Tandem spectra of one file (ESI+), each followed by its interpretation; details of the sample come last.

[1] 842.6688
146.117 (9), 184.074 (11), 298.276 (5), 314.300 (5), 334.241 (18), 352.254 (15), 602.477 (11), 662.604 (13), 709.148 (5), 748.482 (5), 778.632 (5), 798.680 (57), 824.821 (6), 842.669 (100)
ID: Ion C48H92NO10+, likely [M+H]+ of C48H91NO10; structure open. It comes off at 1347 s.
Peaks:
- 146.117 C7H16NO2+
- 662.604 C42H80NO4+
- 798.680 C47H92NO8+
- 842.669 C48H92NO10+ precursor

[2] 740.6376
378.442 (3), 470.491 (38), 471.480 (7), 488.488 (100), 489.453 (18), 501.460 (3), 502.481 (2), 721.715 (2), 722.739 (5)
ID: Composition C44H86NO7+; not identified further. This scan alone may not settle the call. It comes off at 1341 s.

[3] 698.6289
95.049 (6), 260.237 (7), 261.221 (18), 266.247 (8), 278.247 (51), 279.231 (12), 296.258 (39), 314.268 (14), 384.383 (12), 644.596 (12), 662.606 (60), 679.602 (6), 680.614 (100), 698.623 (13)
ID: Ion C42H84NO6+, likely [M+H]+ of C42H83NO6; structure open. It comes off at 1369 s.
Peaks:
- 95.049 C6H7O+
- 260.237 C18H30N+
- 261.221 C18H29O+
- 266.247 C17H32NO+
- 278.247 C18H32NO+
- 279.231 C18H31O2+
- 296.258 C18H34NO2+
- 314.268 C18H36NO3+
- 384.383 C24H50NO2+
- 644.596 C42H78NO3+
- 662.606 C42H80NO4+
- 680.614 C42H82NO5+
- 698.623 C42H84NO6+ precursor

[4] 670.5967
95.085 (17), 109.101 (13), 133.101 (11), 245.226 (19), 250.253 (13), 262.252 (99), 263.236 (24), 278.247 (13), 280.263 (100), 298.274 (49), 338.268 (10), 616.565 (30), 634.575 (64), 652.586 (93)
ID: Tentatively the lipid Cer 40:1;O5 (C40H79NO6, [M+H]+). It comes off at 1345 s.
Peaks:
- 95.085 C7H11+
- 109.101 C8H13+
- 133.101 C10H13+
- 245.226 C18H29+
- 250.253 C17H32N+
- 262.252 C18H32N+
- 263.236 C18H31O+
- 278.247 C18H32NO+
- 280.263 C18H34NO+
- 298.274 C18H36NO2+
- 338.268 C20H36NO3+
- 616.565 C40H74NO3+
- 634.575 C40H76NO4+
- 652.586 C40H78NO5+

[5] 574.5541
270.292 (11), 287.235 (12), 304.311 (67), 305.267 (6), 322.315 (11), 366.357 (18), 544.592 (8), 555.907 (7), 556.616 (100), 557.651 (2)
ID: Composition C38H72NO2+; not identified further. This scan alone may not settle the call. Much of the strong signal is not assigned to this ion. It comes off at 1377 s.

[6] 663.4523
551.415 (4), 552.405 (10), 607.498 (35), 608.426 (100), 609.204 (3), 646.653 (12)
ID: Tentative composition C42H64O4P+. This scan alone may not settle the call. It comes off at 1343 s.

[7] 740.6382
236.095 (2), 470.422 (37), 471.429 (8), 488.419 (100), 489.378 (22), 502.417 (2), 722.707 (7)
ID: Tentative composition C44H86NO7+. This scan alone may not settle the call. It comes off at 1350 s.

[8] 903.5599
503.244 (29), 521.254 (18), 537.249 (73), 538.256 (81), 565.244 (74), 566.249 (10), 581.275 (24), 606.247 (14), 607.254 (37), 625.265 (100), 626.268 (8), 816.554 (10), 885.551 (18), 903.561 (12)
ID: [M+H]+ of C55H74N4O7; a weak lead is C=Cc1c(C)c2cc3nc(c4c5nc(cc6[nH]c(cc1[nH]2)c(C)c6CC)C(C)=C5C(=O)OC4(O)C(=O)OC)C(CCC(=O)OCC=C(C)CCCC(C)CCCC(C)CCCC(C)C)C3C or something close to it. Likely class: Tetrapyrroles and derivatives. It comes off at 1364 s.
Ranked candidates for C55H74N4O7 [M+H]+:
- C=Cc1c(C)c2cc3nc(c4c5nc(cc6[nH]c(cc1[nH]2)c(C)c6CC)C(C)=C5C(=O)OC4(O)C(=O)OC)C(CCC(=O)OCC=C(C)CCCC(C)CCCC(C)CCCC(C)C)C3C (0.63)
- other (0.37)
Peaks:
- 537.249 C32H33N4O4+
- 565.244 C33H33N4O5+
- 581.275 C34H37N4O5+
- 606.247 C37H36NO7+
- 607.254 C35H35N4O6+
- 625.265 C35H37N4O7+
- 885.551 C55H73N4O6+
- 903.561 C55H75N4O7+ precursor

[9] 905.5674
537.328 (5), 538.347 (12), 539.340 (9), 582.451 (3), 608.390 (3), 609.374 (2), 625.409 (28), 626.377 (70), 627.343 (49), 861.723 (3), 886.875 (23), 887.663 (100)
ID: Tentative composition C55H75N4O7+. The selected precursor is its M+2 isotope peak. It comes off at 1366 s.

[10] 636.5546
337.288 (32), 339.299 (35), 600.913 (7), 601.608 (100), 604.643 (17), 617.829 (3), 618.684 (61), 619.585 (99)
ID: Tentative composition C39H74NO5+. This scan alone may not settle the call. Much of the strong signal is not assigned to this ion. It comes off at 1366 s.

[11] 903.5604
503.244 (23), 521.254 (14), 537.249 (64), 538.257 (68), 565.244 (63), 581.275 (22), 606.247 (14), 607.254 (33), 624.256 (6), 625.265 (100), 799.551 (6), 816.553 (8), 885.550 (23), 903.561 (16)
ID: [M+H]+ of C55H74N4O7; a weak lead is C=Cc1c(C)c2cc3nc(c4c5nc(cc6[nH]c(cc1[nH]2)c(C)c6CC)C(C)=C5C(=O)OC4(O)C(=O)OC)C(CCC(=O)OCC=C(C)CCCC(C)CCCC(C)CCCC(C)C)C3C or something close to it. Likely class: Tetrapyrroles and derivatives. It comes off at 1372 s.
Ranked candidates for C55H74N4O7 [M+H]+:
- C=Cc1c(C)c2cc3nc(c4c5nc(cc6[nH]c(cc1[nH]2)c(C)c6CC)C(C)=C5C(=O)OC4(O)C(=O)OC)C(CCC(=O)OCC=C(C)CCCC(C)CCCC(C)CCCC(C)C)C3C (0.63)
- other (0.37)
Peaks:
- 537.249 C32H33N4O4+
- 538.257 C34H36NO5+
- 565.244 C33H33N4O5+
- 581.275 C34H37N4O5+
- 606.247 C37H36NO7+
- 607.254 C35H35N4O6+
- 625.265 C35H37N4O7+
- 885.550 C55H73N4O6+
- 903.561 C55H75N4O7+ precursor

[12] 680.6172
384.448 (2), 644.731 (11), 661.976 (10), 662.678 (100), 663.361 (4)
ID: Composition C42H82NO5+; not identified further. This scan alone may not settle the call. Much of the strong signal is not assigned to this ion. It comes off at 1344 s.

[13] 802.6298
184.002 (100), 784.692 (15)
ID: Tentative composition C45H89NO8P+. It comes off at 1372 s.

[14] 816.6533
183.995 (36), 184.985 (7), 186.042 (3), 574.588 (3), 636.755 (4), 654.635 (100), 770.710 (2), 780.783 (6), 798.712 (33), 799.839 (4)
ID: Ion C46H90NO10+, likely [M+H]+ of C46H89NO10; structure open. This scan alone may not settle the call. It comes off at 1349 s.
Peaks:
- 654.635 C41H84NO4+

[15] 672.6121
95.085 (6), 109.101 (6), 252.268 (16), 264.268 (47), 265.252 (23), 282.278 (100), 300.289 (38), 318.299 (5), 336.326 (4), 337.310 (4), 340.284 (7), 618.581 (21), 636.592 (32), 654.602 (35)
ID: Tentatively the lipid Cer 40:0;O5 (C40H81NO6, [M+H]+). It comes off at 1378 s.
Peaks:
- 95.085 C7H11+
- 109.101 C8H13+
- 252.268 C17H34N+
- 264.268 C18H34N+
- 265.252 C18H33O+
- 282.278 C18H36NO+
- 300.289 C18H38NO2+
- 318.299 C18H40NO3+
- 336.326 C22H42NO+
- 337.310 C22H41O2+
- 340.284 C20H38NO3+
- 618.581 C40H76NO3+
- 636.592 C40H78NO4+
- 654.602 C40H80NO5+

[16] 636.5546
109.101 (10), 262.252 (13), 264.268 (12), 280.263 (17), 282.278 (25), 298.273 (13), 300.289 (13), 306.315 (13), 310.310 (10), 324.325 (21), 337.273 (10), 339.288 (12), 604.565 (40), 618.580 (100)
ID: Composition C39H74NO5+; not identified further. Likely class: Glycerolipids. It comes off at 1366 s.
Peaks:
- 109.101 C8H13+
- 262.252 C18H32N+
- 264.268 C18H34N+
- 280.263 C18H34NO+
- 282.278 C18H36NO+
- 298.273 C18H36NO2+
- 300.289 C18H38NO2+
- 306.315 C21H40N+
- 310.310 C20H40NO+
- 324.325 C21H42NO+
- 337.273 C21H37O3+
- 339.288 C21H39O3+

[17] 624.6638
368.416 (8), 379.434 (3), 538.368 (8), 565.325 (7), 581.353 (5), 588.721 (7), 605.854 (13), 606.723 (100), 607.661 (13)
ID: Reads as inorganic or metal-containing ion. This scan alone may not settle the call. It comes off at 1368 s.

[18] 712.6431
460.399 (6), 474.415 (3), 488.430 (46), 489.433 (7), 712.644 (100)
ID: Tentative composition C43H86NO6+. It comes off at 1375 s.
Peaks:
- 460.399 C26H54NO5+
- 474.415 C27H56NO5+
- 488.430 C28H58NO5+
- 712.644 C43H86NO6+ precursor

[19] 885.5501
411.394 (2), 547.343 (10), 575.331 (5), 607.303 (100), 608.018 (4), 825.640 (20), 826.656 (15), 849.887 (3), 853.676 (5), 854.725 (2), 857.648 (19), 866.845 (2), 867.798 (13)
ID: [M+H]+ of C55H72N4O6; a weak lead is Pheophytin-b, C=Cc1c(C)c2cc3nc(c4c5[nH]c(cc6nc(cc1[nH]2)C(C=O)=C6CC)c(C)c5C(=O)C4C(=O)OC)C(CCC(=O)OCC=C(C)CCCC(C)CCCC(C)CCCC(C)C)C3C or something close to it. Likely class: Tetrapyrroles and derivatives. This scan alone may not settle the call. It comes off at 1351 s.
Ranked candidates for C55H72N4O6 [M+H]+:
- Pheophytin-b, C=Cc1c(C)c2cc3nc(c4c5[nH]c(cc6nc(cc1[nH]2)C(C=O)=C6CC)c(C)c5C(=O)C4C(=O)OC)C(CCC(=O)OCC=C(C)CCCC(C)CCCC(C)CCCC(C)C)C3C (0.61)
- other (0.39)
Peaks:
- 575.331 C43H43O+
- 607.303 C39H43O6+

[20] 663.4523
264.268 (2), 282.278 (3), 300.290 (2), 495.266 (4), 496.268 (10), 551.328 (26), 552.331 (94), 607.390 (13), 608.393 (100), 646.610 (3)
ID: Ion C42H64O4P+, likely [M+H]+ of C42H63O4P; structure open. It comes off at 1343 s.

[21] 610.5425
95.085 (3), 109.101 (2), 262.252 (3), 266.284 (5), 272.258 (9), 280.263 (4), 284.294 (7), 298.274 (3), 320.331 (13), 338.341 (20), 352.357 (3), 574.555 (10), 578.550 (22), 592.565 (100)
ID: Reads as inorganic or metal-containing ion. This scan alone may not settle the call. It comes off at 1361 s.

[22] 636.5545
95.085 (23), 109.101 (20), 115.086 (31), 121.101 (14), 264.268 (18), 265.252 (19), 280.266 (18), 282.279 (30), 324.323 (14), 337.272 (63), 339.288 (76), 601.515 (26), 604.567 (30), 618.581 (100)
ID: Composition C39H74NO5+; not identified further. It comes off at 1375 s.
Peaks:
- 95.085 C7H11+
- 109.101 C8H13+
- 121.101 C9H13+
- 264.268 C18H34N+
- 265.252 C18H33O+
- 282.279 C18H36NO+
- 337.272 C21H37O3+
- 339.288 C21H39O3+
- 601.515 C39H69O4+

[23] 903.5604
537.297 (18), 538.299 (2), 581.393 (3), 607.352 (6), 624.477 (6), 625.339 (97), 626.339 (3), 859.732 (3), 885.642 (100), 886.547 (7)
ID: Tentative composition C55H75N4O7+. This scan alone may not settle the call. It comes off at 1373 s.
Peaks:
- 607.352 C39H47N2O4+
- 624.477 C43H62NO2+

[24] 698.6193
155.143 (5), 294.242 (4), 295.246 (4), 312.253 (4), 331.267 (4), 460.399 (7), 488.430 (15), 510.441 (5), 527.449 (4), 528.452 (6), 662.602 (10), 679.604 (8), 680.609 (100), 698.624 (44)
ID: Reads as inorganic or metal-containing ion. This scan alone may not settle the call. It comes off at 1360 s.

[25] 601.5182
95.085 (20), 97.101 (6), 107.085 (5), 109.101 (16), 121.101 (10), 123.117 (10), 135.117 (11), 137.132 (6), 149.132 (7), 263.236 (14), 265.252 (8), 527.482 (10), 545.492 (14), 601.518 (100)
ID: Ion C39H69O4+, likely [M+H-H2O]+ of C39H70O5; structure open. It comes off at 1367 s.
Peaks:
- 95.085 C7H11+
- 97.101 C7H13+
- 107.085 C8H11+
- 109.101 C8H13+
- 121.101 C9H13+
- 123.117 C9H15+
- 135.117 C10H15+
- 137.132 C10H17+
- 149.132 C11H17+
- 263.236 C18H31O+
- 265.252 C18H33O+
- 527.482 C36H63O2+
- 545.492 C36H65O3+
- 601.518 C39H69O4+ precursor

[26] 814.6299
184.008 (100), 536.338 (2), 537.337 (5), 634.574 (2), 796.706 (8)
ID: Tentative composition C46H89NO8P+. This scan alone may not settle the call. It comes off at 1360 s.

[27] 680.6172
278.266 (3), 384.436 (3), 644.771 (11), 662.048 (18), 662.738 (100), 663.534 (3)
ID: Reads as inorganic or metal-containing ion. It comes off at 1368 s.

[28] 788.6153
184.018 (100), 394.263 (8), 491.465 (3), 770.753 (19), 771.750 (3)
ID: Tentative composition C44H87NO8P+. This scan alone may not settle the call. Much of the strong signal is not assigned to this ion. It comes off at 1356 s.

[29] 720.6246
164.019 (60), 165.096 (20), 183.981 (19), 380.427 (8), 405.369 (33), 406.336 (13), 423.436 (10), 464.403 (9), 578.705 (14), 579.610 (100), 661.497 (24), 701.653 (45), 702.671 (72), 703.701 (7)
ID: Tentative composition C41H87NO6P+. This scan alone may not settle the call. It comes off at 1359 s.

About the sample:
Source given for the study: soil microbial community
Acquired on: LTQ Orbitrap Velos Pro
Study design: Arid grassland soil was dried at 45 C for 7 days to simulate summer drought, then wet to 19% water content. The soil lipidome was profiled over the first 180 min after wet-up, compared with the dry soil at 0 min.
Sample: material: arid grassland soil; method: LC-MS/MS positive mode, reversed-phase lipidomics; treatment: rewetting with water to 19% gravimetric water; time: 180 min after wet-up
Study: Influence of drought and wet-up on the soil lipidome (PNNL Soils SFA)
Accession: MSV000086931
